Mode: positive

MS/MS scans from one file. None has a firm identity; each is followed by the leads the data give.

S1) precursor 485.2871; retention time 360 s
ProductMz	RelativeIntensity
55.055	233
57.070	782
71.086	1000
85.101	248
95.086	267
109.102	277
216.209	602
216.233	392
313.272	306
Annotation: Tentatively the lipid LPG 16:0 (C22H45O9P, [M+H]+). A better scan would help confirm this.
Fragment ions: m/z 109.102 C8H13+; m/z 95.086 C7H11+; m/z 85.101 C6H13+; m/z 71.086 C5H11+; m/z 57.070 C4H9+; m/z 55.055 C4H7+

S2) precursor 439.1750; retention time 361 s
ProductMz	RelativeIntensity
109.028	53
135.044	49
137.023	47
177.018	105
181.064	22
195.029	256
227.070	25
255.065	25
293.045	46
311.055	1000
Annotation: [M+H]+ of C25H26O7; a weak lead is millewanin G, C=C(C)C(O)Cc1c(O)c(CC=C(C)C)c2occ(-c3ccc(O)c(O)c3)c(=O)c2c1O or something close to it. Likely class: Isoflavonoids.
Fragment ions: m/z 311.055 C17H11O6+ (loss of C8H16O); m/z 293.045 C17H9O5+ (loss of C8H18O2); m/z 195.029 C9H7O5+; m/z 177.018 C9H5O4+; m/z 137.023 C7H5O3+; m/z 135.044 C8H7O2+; m/z 109.028 C6H5O2+
Possible structures for C25H26O7 [M+H]+ (probability): CC(C)=CCc1c(O)c(CC=C(C)CO)c2occ(-c3ccc(O)c(O)c3)c(=O)c2c1O (in silico) 0.06; millewanin G, C=C(C)C(O)Cc1c(O)c(CC=C(C)C)c2occ(-c3ccc(O)c(O)c3)c(=O)c2c1O 0.04; CC(C)=CCc1c(O)c(CC=C(C)CO)c(O)c2c(=O)c(-c3ccc(O)c(O)c3)coc12 (in silico) 0.03; none of these 0.87

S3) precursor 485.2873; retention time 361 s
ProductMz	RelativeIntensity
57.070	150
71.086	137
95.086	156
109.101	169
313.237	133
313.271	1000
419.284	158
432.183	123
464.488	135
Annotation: Tentatively the lipid LPG 16:0 (C22H45O9P, [M+H]+).

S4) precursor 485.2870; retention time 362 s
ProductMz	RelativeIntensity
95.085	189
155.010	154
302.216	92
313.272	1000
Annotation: Ion formula probably C22H46O9P+.

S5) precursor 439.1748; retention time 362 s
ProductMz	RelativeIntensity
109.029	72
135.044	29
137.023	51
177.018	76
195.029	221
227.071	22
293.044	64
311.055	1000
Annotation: [M+H]+ of C25H26O7; a weak lead is millewanin G, C=C(C)C(O)Cc1c(O)c(CC=C(C)C)c2occ(-c3ccc(O)c(O)c3)c(=O)c2c1O or something close to it. Likely class: Isoflavonoids.
Fragment ions: m/z 311.055 C17H11O6+ (loss of C8H16O); m/z 293.044 C17H9O5+ (loss of C8H18O2); m/z 195.029 C9H7O5+; m/z 177.018 C9H5O4+; m/z 137.023 C7H5O3+; m/z 109.029 C6H5O2+
Possible structures for C25H26O7 [M+H]+ (probability): CC(C)=CCc1c(O)c(CC=C(C)CO)c2occ(-c3ccc(O)c(O)c3)c(=O)c2c1O (in silico) 0.06; millewanin G, C=C(C)C(O)Cc1c(O)c(CC=C(C)C)c2occ(-c3ccc(O)c(O)c3)c(=O)c2c1O 0.04; CC(C)=CCc1c(O)c(CC=C(C)CO)c(O)c2c(=O)c(-c3ccc(O)c(O)c3)coc12 (in silico) 0.03; none of these 0.87

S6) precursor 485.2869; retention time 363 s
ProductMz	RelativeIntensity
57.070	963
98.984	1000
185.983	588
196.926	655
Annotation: Tentatively the lipid LPG 16:0 (C22H45O9P, [M+H]+).
Fragment ions: m/z 98.984 H4O4P+; m/z 57.070 C4H9+

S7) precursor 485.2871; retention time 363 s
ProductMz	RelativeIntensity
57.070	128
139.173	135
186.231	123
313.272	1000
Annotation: Ion formula probably C22H46O9P+.

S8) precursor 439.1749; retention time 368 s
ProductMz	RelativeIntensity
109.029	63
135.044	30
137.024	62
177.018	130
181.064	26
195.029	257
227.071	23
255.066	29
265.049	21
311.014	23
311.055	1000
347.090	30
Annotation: [M+H]+ of C25H26O7; a weak lead is millewanin G, C=C(C)C(O)Cc1c(O)c(CC=C(C)C)c2occ(-c3ccc(O)c(O)c3)c(=O)c2c1O or something close to it. Likely class: Isoflavonoids.
Fragment ions: m/z 311.055 C17H11O6+ (loss of C8H16O); m/z 195.029 C9H7O5+; m/z 177.018 C9H5O4+; m/z 137.024 C7H5O3+; m/z 109.029 C6H5O2+
Possible structures for C25H26O7 [M+H]+ (probability): CC(C)=CCc1c(O)c(CC=C(C)CO)c2occ(-c3ccc(O)c(O)c3)c(=O)c2c1O (in silico) 0.06; millewanin G, C=C(C)C(O)Cc1c(O)c(CC=C(C)C)c2occ(-c3ccc(O)c(O)c3)c(=O)c2c1O 0.04; CC(C)=CCc1c(O)c(CC=C(C)CO)c(O)c2c(=O)c(-c3ccc(O)c(O)c3)coc12 (in silico) 0.03; none of these 0.87

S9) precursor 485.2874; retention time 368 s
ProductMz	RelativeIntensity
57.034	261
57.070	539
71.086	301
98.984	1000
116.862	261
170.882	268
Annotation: Tentatively the lipid LPG 16:0 (C22H45O9P, [M+H]+).
Fragment ions: m/z 98.984 H4O4P+; m/z 71.086 C5H11+; m/z 57.070 C4H9+; m/z 57.034 C3H5O+

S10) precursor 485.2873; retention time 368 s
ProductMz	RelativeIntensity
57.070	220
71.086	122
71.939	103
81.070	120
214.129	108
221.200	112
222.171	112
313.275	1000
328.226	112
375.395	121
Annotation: Tentatively the lipid LPG 16:0 (C22H45O9P, [M+H]+).

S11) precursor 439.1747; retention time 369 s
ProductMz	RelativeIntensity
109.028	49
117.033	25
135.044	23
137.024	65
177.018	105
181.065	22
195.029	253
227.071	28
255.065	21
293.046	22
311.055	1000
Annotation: [M+H]+ of C25H26O7; a weak lead is millewanin G, C=C(C)C(O)Cc1c(O)c(CC=C(C)C)c2occ(-c3ccc(O)c(O)c3)c(=O)c2c1O or something close to it. Likely class: Isoflavonoids.
Fragment ions: m/z 311.055 C17H11O6+ (loss of C8H16O); m/z 195.029 C9H7O5+; m/z 177.018 C9H5O4+; m/z 137.024 C7H5O3+; m/z 109.028 C6H5O2+
Possible structures for C25H26O7 [M+H]+ (probability): CC(C)=CCc1c(O)c(CC=C(C)CO)c2occ(-c3ccc(O)c(O)c3)c(=O)c2c1O (in silico) 0.06; millewanin G, C=C(C)C(O)Cc1c(O)c(CC=C(C)C)c2occ(-c3ccc(O)c(O)c3)c(=O)c2c1O 0.04; CC(C)=CCc1c(O)c(CC=C(C)CO)c(O)c2c(=O)c(-c3ccc(O)c(O)c3)coc12 (in silico) 0.03; none of these 0.87

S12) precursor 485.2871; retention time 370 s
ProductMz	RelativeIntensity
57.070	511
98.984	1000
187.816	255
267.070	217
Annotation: Tentatively the lipid LPG 16:0 (C22H45O9P, [M+H]+).
Fragment ions: m/z 98.984 H4O4P+; m/z 57.070 C4H9+

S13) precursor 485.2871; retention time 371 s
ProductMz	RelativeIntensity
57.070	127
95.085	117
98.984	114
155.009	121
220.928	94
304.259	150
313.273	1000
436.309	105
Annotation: Tentatively the lipid LPG 16:0 (C22H45O9P, [M+H]+).
Fragment ions: m/z 313.273 C19H37O3+ (loss of C3H9O6P); m/z 98.984 H4O4P+; m/z 95.085 C7H11+; m/z 57.070 C4H9+

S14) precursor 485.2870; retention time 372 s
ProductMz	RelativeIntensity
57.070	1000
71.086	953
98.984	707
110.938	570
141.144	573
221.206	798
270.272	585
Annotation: Probably LPG 16:0, C22H45O9P, as [M+H]+. A better scan would help confirm this.
Fragment ions: m/z 98.984 H4O4P+; m/z 71.086 C5H11+; m/z 57.070 C4H9+

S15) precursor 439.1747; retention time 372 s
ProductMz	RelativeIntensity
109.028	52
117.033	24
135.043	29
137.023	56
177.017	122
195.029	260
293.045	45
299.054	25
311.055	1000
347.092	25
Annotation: [M+H]+ of C25H26O7; a weak lead is millewanin G, C=C(C)C(O)Cc1c(O)c(CC=C(C)C)c2occ(-c3ccc(O)c(O)c3)c(=O)c2c1O or something close to it. Likely class: Isoflavonoids.
Fragment ions: m/z 311.055 C17H11O6+ (loss of C8H16O); m/z 293.045 C17H9O5+ (loss of C8H18O2); m/z 195.029 C9H7O5+; m/z 177.017 C9H5O4+; m/z 137.023 C7H5O3+; m/z 109.028 C6H5O2+
Possible structures for C25H26O7 [M+H]+ (probability): CC(C)=CCc1c(O)c(CC=C(C)CO)c2occ(-c3ccc(O)c(O)c3)c(=O)c2c1O (in silico) 0.06; millewanin G, C=C(C)C(O)Cc1c(O)c(CC=C(C)C)c2occ(-c3ccc(O)c(O)c3)c(=O)c2c1O 0.04; CC(C)=CCc1c(O)c(CC=C(C)CO)c(O)c2c(=O)c(-c3ccc(O)c(O)c3)coc12 (in silico) 0.03; none of these 0.87

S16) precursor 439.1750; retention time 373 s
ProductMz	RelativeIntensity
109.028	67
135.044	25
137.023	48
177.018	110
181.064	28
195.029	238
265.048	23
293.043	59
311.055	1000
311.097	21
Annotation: [M+H]+ of C25H26O7; a weak lead is millewanin G, C=C(C)C(O)Cc1c(O)c(CC=C(C)C)c2occ(-c3ccc(O)c(O)c3)c(=O)c2c1O or something close to it.
Fragment ions: m/z 311.055 C17H11O6+ (loss of C8H16O); m/z 195.029 C9H7O5+; m/z 177.018 C9H5O4+; m/z 137.023 C7H5O3+; m/z 109.028 C6H5O2+
Possible structures for C25H26O7 [M+H]+ (probability): CC(C)=CCc1c(O)c(CC=C(C)CO)c2occ(-c3ccc(O)c(O)c3)c(=O)c2c1O (in silico) 0.06; millewanin G, C=C(C)C(O)Cc1c(O)c(CC=C(C)C)c2occ(-c3ccc(O)c(O)c3)c(=O)c2c1O 0.04; CC(C)=CCc1c(O)c(CC=C(C)CO)c(O)c2c(=O)c(-c3ccc(O)c(O)c3)coc12 (in silico) 0.03; none of these 0.87

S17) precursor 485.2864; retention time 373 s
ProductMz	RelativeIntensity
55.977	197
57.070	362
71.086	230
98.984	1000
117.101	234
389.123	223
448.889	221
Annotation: Tentatively the lipid LPG 16:0 (C22H45O9P, [M+H]+).
Fragment ions: m/z 98.984 H4O4P+; m/z 71.086 C5H11+; m/z 57.070 C4H9+

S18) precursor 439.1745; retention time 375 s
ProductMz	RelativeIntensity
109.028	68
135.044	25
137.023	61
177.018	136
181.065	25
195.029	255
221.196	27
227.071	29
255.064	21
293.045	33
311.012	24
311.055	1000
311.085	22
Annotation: [M+H]+ of C25H26O7; a weak lead is millewanin G, C=C(C)C(O)Cc1c(O)c(CC=C(C)C)c2occ(-c3ccc(O)c(O)c3)c(=O)c2c1O or something close to it. Likely class: Isoflavonoids.
Fragment ions: m/z 311.055 C17H11O6+ (loss of C8H16O); m/z 195.029 C9H7O5+; m/z 177.018 C9H5O4+; m/z 137.023 C7H5O3+; m/z 109.028 C6H5O2+
Possible structures for C25H26O7 [M+H]+ (probability): CC(C)=CCc1c(O)c(CC=C(C)CO)c2occ(-c3ccc(O)c(O)c3)c(=O)c2c1O (in silico) 0.06; millewanin G, C=C(C)C(O)Cc1c(O)c(CC=C(C)C)c2occ(-c3ccc(O)c(O)c3)c(=O)c2c1O 0.04; CC(C)=CCc1c(O)c(CC=C(C)CO)c(O)c2c(=O)c(-c3ccc(O)c(O)c3)coc12 (in silico) 0.03; none of these 0.87

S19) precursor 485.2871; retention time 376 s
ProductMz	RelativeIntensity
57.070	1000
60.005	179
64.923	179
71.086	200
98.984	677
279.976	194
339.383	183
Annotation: Probably LPG 16:0, C22H45O9P, as [M+H]+. A better scan would help confirm this.
Fragment ions: m/z 98.984 H4O4P+; m/z 71.086 C5H11+; m/z 57.070 C4H9+

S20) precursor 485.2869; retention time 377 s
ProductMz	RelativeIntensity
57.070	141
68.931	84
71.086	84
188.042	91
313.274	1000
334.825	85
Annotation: Tentatively the lipid LPG 16:0 (C22H45O9P, [M+H]+). A better scan would help confirm this.
Fragment ions: m/z 313.274 C19H37O3+ (loss of C3H9O6P); m/z 71.086 C5H11+; m/z 57.070 C4H9+

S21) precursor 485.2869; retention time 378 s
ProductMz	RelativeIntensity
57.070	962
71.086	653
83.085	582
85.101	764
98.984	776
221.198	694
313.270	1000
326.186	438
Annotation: The ion is C22H46O9P+. Likely class: Glycerophospholipids.
Fragment ions: m/z 98.984 H4O4P+; m/z 85.101 C6H13+; m/z 83.085 C6H11+; m/z 71.086 C5H11+; m/z 57.070 C4H9+

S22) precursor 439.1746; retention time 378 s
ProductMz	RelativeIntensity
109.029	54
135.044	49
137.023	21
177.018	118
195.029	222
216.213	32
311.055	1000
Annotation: [M+H]+ of C25H26O7; a weak lead is millewanin G, C=C(C)C(O)Cc1c(O)c(CC=C(C)C)c2occ(-c3ccc(O)c(O)c3)c(=O)c2c1O or something close to it. Likely class: Isoflavonoids.
Fragment ions: m/z 311.055 C17H11O6+ (loss of C8H16O); m/z 195.029 C9H7O5+; m/z 177.018 C9H5O4+; m/z 135.044 C8H7O2+; m/z 109.029 C6H5O2+
Possible structures for C25H26O7 [M+H]+ (probability): CC(C)=CCc1c(O)c(CC=C(C)CO)c2occ(-c3ccc(O)c(O)c3)c(=O)c2c1O (in silico) 0.06; millewanin G, C=C(C)C(O)Cc1c(O)c(CC=C(C)C)c2occ(-c3ccc(O)c(O)c3)c(=O)c2c1O 0.04; CC(C)=CCc1c(O)c(CC=C(C)CO)c(O)c2c(=O)c(-c3ccc(O)c(O)c3)coc12 (in silico) 0.03; none of these 0.87
